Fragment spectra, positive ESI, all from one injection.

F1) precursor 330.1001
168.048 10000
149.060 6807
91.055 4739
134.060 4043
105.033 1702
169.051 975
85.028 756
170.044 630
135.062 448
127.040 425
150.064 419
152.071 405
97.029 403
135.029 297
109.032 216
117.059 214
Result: Tentatively Desulfobenzylglucosinolate, OCC1OC(SC(Cc2ccccc2)=NO)C(O)C(O)C1O (C14H19NO6S, [M+H]+). Elutes at 44 s.
Structure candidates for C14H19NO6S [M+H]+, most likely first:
  Desulfobenzylglucosinolate, OCC1OC(SC(Cc2ccccc2)=NO)C(O)C(O)C1O (0.53)
  not listed (0.47)
Peak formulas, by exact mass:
  85.028 C4H5O2+
  91.055 C7H7+
  97.029 C5H5O2+
  105.033 C7H5O+
  127.040 C6H7O3+
  134.060 C8H8NO+
  149.060 C9H9O2+
  152.071 C8H10NO2+
  168.048 C8H10NOS+

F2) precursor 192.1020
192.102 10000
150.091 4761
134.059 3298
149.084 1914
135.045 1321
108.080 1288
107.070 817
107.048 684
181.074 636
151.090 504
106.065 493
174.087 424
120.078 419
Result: Ion formula probably C11H14NO2+. This spectrum alone may not be enough to confirm it. Elutes at 162 s.
Peak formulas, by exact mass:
  106.065 C7H8N+
  108.080 C7H10N+
  134.059 C8H8NO+
  135.045 C8H7O2+
  149.084 C9H11NO+•
  150.091 C9H12NO+
  192.102 precursor

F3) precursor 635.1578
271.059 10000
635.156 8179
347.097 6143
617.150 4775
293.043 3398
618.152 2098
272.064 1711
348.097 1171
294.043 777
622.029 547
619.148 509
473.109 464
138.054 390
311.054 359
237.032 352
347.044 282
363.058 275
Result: Ion formula probably C27H32NaO16+. Elutes at 186 s.
Peak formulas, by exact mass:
  271.059 C15H11O5+
  293.043 C15H10NaO5+
  347.097 C14H19O10+
  348.097 C19H17NaO5+•
  473.109 C23H21O11+
  617.150 C27H30NaO15+
  635.156 precursor

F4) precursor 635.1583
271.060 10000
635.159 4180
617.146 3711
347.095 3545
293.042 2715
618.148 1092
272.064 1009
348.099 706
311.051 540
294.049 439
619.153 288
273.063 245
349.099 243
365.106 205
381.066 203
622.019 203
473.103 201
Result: Ion formula probably C27H32NaO16+. Elutes at 188 s.
Peak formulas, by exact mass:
  271.060 C15H11O5+
  293.042 C15H10NaO5+
  347.095 C12H20NaO10+
  617.146 C27H30NaO15+
  635.159 precursor

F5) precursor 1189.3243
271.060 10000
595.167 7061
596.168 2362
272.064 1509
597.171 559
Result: Ion formula probably C54H61O30+. A better scan would help confirm this. Elutes at 188 s.

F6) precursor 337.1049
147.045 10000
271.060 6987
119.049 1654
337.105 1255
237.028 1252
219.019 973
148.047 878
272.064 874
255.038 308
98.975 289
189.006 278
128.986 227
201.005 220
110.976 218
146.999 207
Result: Likely calcium adduct ion: CaC9H21N4O7+. Elutes at 191 s.

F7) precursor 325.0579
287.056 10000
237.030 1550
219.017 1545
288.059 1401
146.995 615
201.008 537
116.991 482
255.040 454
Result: Reads as metal adduct ion. Elutes at 225 s.

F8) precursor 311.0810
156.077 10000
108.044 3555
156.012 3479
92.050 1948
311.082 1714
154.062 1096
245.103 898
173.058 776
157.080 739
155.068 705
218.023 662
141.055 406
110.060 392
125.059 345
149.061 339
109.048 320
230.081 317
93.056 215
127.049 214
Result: Likely Sulfadimethoxine, COc1cc(NS(=O)(=O)c2ccc(N)cc2)nc(OC)n1 (C12H14N4O4S, [M+H]+). Elutes at 264 s.
Structure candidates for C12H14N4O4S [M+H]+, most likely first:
  Sulfadimethoxine, COc1cc(NS(=O)(=O)c2ccc(N)cc2)nc(OC)n1 (0.79)
  sulphamoprine, COc1cc(OC)nc(NS(=O)(=O)c2ccc(N)cc2)n1 (0.09)
  Sulfadoxine, COc1ncnc(NS(=O)(=O)c2ccc(N)cc2)c1OC (0.05)
  not listed (0.07)
Peak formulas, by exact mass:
  92.050 C6H6N+ (*c1ccc(N)cc1)
  108.044 C6H6NO+
  141.055 C7H9O3+
  154.062 C8H10O3+•
  156.012 C6H6NO2S+ (*S(=O)(=O)c1ccc(N)cc1)
  156.077 C6H10N3O2+ (*Nc1cc(OC)nc(OC)n1)
  218.023 C6H8N3O4S+ (*S(=O)(=O)Nc1cc(OC)nc(OC)n1)
  245.103 C12H13N4O2+
  311.082 precursor

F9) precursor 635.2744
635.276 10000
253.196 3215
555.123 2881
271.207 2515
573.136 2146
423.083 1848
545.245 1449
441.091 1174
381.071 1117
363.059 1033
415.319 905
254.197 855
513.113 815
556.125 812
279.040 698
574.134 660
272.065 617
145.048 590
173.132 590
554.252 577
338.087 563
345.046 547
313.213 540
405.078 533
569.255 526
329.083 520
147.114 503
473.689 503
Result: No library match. No formula scored well. Small ions: 173.132 C13H17+. Elutes at 265 s.

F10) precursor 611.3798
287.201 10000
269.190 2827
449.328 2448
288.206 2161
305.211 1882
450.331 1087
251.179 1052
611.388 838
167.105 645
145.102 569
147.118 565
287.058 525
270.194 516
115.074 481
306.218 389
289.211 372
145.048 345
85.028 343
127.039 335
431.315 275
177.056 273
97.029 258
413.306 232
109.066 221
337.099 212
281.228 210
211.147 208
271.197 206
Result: C33H55O10+; most likely C33H54O10 as [M+H]+. No structure assigned. Elutes at 269 s.
Peak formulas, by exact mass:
  145.102 C11H13+
  251.179 C19H23+
  269.190 C19H25O+
  287.201 C19H27O2+
  305.211 C19H29O3+
  449.328 C27H45O5+

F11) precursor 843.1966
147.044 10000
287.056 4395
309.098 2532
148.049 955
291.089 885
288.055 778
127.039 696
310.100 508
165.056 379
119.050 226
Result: Tentatively O=C(O)CC(=O)OCC1OC(Oc2c(-c3ccc(O)cc3)oc3cc(O)cc(O)c3c2=O)C(OC2OC(CO)C(O)C(O)C2OC(=O)C=Cc2ccc(O)cc2)C(O)C1O or a related isomer (C39H38O21, [M+H]+). Elutes at 281 s.
Structure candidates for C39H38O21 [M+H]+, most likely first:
  O=C(O)CC(=O)OCC1OC(Oc2cc(=O)cc3oc(-c4ccc(O)c(O)c4)c(OC4OC(COC(=O)C=Cc5ccc(O)cc5)C(O)C(O)C4O)cc2-3)C(O)C(O)C1O (0.07)
  O=C(O)CC(=O)OCC1OC(Oc2c(-c3ccc(O)cc3)oc3cc(O)cc(O)c3c2=O)C(OC2OC(CO)C(O)C(O)C2OC(=O)C=Cc2ccc(O)cc2)C(O)C1O (0.04)
  not listed (0.89)
Peak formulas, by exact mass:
  127.039 C6H7O3+
  147.044 C9H7O2+
  287.056 C15H11O6+
  309.098 C15H17O7+

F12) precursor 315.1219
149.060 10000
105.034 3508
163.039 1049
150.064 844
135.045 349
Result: [M+H]+ of C18H18O5; probably Diethylene glycol dibenzoate, O=C(OCCOCCOC(=O)c1ccccc1)c1ccccc1 or a near isomer. Elutes at 304 s.
Structure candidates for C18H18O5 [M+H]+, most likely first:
  Diethylene glycol dibenzoate, O=C(OCCOCCOC(=O)c1ccccc1)c1ccccc1 (0.42)
  not listed (0.58)
Peak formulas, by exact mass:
  105.034 C7H5O+
  149.060 C9H9O2+
  163.039 C9H7O3+

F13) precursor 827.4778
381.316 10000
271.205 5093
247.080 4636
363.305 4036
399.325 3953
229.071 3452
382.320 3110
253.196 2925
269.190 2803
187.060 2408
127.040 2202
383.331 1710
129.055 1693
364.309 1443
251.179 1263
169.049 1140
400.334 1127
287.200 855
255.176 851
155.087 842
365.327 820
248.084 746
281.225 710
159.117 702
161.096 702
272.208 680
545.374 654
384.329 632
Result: C43H71O15+; most likely C43H70O15 as [M+H]+. No structure assigned. Likely class: Steroids and steroid derivatives. Elutes at 319 s.
Peak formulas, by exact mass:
  129.055 C6H9O3+
  159.117 C12H15+
  161.096 C11H13O+
  169.049 C8H9O4+
  187.060 C8H11O5+
  229.071 C10H13O6+
  251.179 C19H23+
  253.196 C19H25+
  255.176 C18H23O+
  269.190 C19H25O+
  271.205 C19H27O+
  287.200 C19H27O2+
  363.305 C27H39+
  381.316 C27H41O+
  383.331 C27H43O+
  399.325 C27H43O2+
  400.334 C27H44O2+•

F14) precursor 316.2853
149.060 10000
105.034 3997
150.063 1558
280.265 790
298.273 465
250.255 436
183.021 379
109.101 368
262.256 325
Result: Ion formula probably C18H38NO3+. Elutes at 368 s.

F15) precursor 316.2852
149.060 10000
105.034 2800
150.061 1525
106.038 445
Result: Ion formula probably C18H38NO3+. Elutes at 370 s.

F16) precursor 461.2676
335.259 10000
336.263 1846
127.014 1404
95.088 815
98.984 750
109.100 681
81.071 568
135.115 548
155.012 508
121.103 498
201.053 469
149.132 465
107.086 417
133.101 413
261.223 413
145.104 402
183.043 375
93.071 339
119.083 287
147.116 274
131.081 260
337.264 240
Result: Tentatively CCC=CCC=CCC=CCCCCCCCC(=O)OCC(O)COP(=O)(O)OCC or a related isomer (C23H41O7P, [M+H]+). Likely class: Glycerophospholipids. A better scan would help confirm this. Elutes at 425 s.
Structure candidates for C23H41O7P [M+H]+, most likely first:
  CCC=CCC=CCC=CCCCCCCCC(=O)OCC(O)COP(=O)(O)OCC (0.35)
  CCC=CCC=CCC=CCCCCCCCC(=O)OC(CO)COP(=O)(O)OCC (in silico) (0.03)
  not listed (0.62)
Peak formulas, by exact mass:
  98.984 H4O4P+
  107.086 C8H11+
  133.101 C10H13+
  155.012 C3H8O5P+
  201.053 C5H14O6P+
  335.259 C21H35O3+

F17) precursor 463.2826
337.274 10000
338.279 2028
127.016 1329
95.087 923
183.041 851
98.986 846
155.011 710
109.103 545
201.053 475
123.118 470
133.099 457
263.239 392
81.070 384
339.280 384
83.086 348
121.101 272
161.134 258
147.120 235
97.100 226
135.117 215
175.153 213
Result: Tentatively CCCCCC=CCC=CCCCCCCCC(=O)OCC(O)COP(=O)(O)OCC or a related isomer (C23H43O7P, [M+H]+). Likely class: Glycerophospholipids. Elutes at 448 s.
Structure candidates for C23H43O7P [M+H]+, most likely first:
  CCCCCC=CCC=CCCCCCCCC(=O)OCC(O)COP(=O)(O)OCC (0.41)
  CCCCCC=CCC=CCCCCCCCC(=O)OC(CO)COP(=O)(O)OCC (in silico) (0.05)
  not listed (0.54)
Peak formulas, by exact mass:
  123.118 C9H15+
  127.016 C2H8O4P+
  155.011 C3H8O5P+
  183.041 C5H12O5P+
  201.053 C5H14O6P+
  337.274 C21H37O3+

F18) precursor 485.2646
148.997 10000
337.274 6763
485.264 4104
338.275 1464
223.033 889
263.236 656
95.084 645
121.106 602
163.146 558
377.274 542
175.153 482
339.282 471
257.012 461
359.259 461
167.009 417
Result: Tentatively CCCCCC=CCC=CCCCCCCCC(=O)OCC(O)COP(=O)(O)OCC or a related isomer (C23H43O7P, [M+Na]+). Elutes at 450 s.
Structure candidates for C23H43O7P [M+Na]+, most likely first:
  CCCCCC=CCC=CCCCCCCCC(=O)OCC(O)COP(=O)(O)OCC (0.35)
  CCCCCC=CCC=CCCCCCCCC(=O)OCC(O)COP(=O)(OC)OC (in silico) (0.07)
  not listed (0.58)
Peak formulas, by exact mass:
  148.997 C2H7NaO4P+
  167.009 C2H9NaO5P+
  263.236 C18H31O+
  337.274 C21H37O3+
  485.264 precursor

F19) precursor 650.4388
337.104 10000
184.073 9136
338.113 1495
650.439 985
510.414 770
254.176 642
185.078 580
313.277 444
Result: C33H65NO9P+; most likely C33H64NO9P as [M+H]+. No structure assigned. A better scan would help confirm this. Elutes at 484 s.
Peak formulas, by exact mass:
  184.073 C5H15NO4P+
  254.176 C14H24NO3+
  337.104 C13H22O8P+
  510.414 C30H56NO5+
  650.439 precursor

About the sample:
Source given for the study: food metagenome
Acquired on: maXis
Method: dilution 1x
Material: nasturtium
Study: GFOP - subsets - Qemistree
